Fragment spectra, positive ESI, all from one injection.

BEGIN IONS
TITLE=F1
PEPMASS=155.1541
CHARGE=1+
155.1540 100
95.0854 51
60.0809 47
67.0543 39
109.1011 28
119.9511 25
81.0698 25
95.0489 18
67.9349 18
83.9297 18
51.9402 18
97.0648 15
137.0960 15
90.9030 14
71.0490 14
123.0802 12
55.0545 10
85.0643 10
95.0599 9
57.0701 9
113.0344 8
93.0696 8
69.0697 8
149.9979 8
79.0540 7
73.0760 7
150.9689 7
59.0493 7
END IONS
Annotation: The ion is C9H19N2+. Elutes at 1.0 min.

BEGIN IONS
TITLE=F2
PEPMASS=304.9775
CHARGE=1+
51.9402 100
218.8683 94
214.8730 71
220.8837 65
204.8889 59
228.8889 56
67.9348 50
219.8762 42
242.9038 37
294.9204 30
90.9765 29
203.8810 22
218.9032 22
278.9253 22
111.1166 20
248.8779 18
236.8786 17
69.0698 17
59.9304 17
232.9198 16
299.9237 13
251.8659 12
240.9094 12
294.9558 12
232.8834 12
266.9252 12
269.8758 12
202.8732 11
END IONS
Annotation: Reads as inorganic or metal-containing ion. Confidence 0.65. Elutes at 1.4 min.

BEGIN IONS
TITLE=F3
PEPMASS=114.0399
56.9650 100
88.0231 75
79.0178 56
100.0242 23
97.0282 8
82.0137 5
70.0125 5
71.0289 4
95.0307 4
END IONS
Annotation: Formula: undetermined. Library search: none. Elutes at 1.5 min.

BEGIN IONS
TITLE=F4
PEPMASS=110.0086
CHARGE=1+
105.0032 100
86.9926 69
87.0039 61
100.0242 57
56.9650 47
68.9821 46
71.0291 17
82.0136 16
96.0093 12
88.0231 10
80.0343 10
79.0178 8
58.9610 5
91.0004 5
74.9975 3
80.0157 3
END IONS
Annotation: Reads as magnesium adduct ion (MgC3H4NO2+). Confidence 0.88. Elutes at 1.5 min.

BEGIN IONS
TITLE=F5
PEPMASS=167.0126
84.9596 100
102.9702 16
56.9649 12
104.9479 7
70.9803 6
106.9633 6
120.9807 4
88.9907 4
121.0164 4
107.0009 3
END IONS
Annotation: Reads as inorganic or metal-containing ion. Confidence 0.80. Elutes at 1.5 min.

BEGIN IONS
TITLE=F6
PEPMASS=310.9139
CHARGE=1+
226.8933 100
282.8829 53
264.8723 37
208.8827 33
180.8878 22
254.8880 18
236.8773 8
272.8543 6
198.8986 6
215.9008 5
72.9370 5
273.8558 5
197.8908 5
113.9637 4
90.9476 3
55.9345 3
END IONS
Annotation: Reads as inorganic or metal-containing ion. Confidence 0.80. Elutes at 1.6 min.

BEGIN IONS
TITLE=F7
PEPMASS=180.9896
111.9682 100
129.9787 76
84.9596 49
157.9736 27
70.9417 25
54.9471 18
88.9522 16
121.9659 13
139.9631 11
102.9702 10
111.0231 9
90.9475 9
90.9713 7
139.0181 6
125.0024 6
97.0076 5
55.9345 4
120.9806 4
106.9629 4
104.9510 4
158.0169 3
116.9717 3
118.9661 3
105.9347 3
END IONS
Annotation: Reads as inorganic or metal-containing ion. Confidence 0.80. Elutes at 1.6 min.

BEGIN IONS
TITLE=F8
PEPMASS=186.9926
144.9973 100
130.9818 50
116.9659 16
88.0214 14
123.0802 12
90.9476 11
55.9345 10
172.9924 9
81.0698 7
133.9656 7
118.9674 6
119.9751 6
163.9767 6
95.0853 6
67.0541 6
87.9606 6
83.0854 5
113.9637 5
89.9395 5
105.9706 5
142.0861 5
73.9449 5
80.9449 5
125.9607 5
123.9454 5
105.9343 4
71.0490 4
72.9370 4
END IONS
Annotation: Formula: undetermined. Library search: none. Elutes at 2.7 min.

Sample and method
Acquired on: Q Exactive
Study design: Mice with a knockout of the bile acid conjugating enzyme BAAT (Baat) were compared with heterozygous and wild type littermates. Tissues, serum and longitudinal feces were profiled by untargeted LC-MS/MS to study bile acid conjugation and metabolome changes, including an antibiotic experiment.
Sample metadata: run type: blank
Study: BAAT knockout mouse metabolome
